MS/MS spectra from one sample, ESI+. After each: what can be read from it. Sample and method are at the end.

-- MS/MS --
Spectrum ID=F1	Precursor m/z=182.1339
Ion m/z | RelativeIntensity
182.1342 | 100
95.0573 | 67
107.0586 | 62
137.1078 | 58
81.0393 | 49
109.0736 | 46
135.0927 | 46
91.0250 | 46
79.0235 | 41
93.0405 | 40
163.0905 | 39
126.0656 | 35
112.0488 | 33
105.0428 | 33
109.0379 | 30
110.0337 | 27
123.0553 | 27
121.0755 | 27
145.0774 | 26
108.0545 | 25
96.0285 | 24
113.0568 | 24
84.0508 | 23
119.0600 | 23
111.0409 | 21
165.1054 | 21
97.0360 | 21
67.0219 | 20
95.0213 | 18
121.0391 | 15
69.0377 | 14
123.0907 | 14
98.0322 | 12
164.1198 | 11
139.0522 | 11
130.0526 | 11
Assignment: No annotation. Elutes at 228 s.

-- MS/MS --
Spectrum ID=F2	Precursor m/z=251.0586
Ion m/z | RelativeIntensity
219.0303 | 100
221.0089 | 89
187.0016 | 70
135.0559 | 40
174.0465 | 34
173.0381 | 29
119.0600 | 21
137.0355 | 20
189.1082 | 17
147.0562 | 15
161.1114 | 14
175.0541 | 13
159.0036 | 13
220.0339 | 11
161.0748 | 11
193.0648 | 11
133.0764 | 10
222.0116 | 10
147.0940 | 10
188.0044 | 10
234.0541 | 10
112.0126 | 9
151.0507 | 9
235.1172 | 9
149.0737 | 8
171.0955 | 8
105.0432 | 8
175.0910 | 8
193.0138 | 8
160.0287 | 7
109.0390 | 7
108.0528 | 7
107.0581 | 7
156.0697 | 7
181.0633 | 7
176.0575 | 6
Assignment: By mass alone: 133.0764 C8H9N2+, 119.0600 C7H7N2+, 109.0390 C5H5N2O+. Elutes at 231 s.

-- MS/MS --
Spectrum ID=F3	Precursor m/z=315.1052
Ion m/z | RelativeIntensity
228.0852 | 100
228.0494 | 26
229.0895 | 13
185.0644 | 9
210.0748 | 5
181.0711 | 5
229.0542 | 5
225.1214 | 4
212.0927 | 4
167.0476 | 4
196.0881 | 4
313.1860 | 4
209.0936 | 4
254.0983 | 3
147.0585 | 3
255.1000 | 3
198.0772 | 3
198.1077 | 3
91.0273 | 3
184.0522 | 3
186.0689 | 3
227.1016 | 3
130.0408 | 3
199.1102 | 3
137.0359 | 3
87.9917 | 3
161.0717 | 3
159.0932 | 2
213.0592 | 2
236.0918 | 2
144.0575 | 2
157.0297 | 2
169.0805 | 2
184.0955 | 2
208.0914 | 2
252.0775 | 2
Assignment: Not annotated. Elutes at 232 s.

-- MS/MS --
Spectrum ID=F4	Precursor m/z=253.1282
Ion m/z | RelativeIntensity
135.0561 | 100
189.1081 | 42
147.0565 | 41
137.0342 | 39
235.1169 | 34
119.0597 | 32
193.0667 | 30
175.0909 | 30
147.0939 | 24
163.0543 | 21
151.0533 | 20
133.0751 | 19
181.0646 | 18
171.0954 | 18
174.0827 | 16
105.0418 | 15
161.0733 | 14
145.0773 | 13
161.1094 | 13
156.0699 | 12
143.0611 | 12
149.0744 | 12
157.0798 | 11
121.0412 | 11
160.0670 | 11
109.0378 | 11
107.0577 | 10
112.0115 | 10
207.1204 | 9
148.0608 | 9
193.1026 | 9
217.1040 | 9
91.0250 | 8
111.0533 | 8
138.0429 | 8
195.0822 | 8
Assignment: Losses from the precursor: H2O to 235.1169. By mass alone: 119.0597 C7H7N2+. Elutes at 233 s.

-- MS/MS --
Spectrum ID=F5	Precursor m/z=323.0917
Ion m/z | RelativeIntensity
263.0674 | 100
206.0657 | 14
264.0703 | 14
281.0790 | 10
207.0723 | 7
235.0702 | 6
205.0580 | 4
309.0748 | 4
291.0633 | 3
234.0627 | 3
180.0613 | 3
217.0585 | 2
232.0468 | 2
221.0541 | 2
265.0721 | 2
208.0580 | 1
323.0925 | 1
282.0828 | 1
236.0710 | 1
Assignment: Ion formula C19H15O5+; adduct and structure open. Much of the strong signal is not assigned to this ion. Elutes at 235 s.

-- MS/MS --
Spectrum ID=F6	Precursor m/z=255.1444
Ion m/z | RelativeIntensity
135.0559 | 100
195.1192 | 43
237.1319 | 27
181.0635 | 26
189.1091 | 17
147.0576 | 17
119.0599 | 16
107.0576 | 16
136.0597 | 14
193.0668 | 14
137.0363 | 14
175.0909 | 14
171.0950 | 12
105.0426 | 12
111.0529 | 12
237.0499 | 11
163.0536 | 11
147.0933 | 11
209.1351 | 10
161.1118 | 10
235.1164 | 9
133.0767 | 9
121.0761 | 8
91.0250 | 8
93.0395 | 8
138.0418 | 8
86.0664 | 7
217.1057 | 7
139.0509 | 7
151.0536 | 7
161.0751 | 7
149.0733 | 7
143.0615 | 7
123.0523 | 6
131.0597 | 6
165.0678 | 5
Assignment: By mass alone: 131.0597 C8H7N2+, 121.0761 C7H9N2+, 119.0599 C7H7N2+. Elutes at 238 s.

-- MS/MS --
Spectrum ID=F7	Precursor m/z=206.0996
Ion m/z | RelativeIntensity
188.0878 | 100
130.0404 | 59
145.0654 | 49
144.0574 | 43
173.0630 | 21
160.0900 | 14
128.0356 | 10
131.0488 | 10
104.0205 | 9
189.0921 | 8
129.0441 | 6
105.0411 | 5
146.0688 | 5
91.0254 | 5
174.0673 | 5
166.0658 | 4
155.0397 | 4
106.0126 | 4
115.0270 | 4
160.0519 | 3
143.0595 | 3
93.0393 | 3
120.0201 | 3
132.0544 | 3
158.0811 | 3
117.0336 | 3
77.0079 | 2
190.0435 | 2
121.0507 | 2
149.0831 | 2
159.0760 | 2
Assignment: Losses from the precursor: H2O to 188.0878. Elutes at 251 s.

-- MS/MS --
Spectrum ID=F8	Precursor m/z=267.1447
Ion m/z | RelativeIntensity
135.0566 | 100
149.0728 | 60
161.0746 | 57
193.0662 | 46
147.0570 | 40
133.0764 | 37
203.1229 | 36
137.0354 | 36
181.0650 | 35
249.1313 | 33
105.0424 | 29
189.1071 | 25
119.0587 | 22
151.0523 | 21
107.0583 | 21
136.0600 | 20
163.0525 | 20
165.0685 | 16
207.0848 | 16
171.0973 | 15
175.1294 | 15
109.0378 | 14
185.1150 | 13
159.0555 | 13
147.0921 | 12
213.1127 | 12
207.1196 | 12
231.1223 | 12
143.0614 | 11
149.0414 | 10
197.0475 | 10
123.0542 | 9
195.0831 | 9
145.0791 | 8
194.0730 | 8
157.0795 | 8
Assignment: Losses from the precursor: 2 H2O to 231.1223, 3 H2O to 213.1127. By mass alone: 147.0921 C9H11N2+, 133.0764 C8H9N2+. Elutes at 252 s.

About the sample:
Organism: Amycolatopsis sp. AA4
Mass spectrometer: impact HD
Strain: AA4
Genome: CP024894
Medium: ISP2 agar
Time: 4 days
Method: C18 reversed phase, positive ESI, Q-TOF (impact HD)
Extract: 50% methanol in water
Data set: Amycolatopsis sp AA4 - small dataset
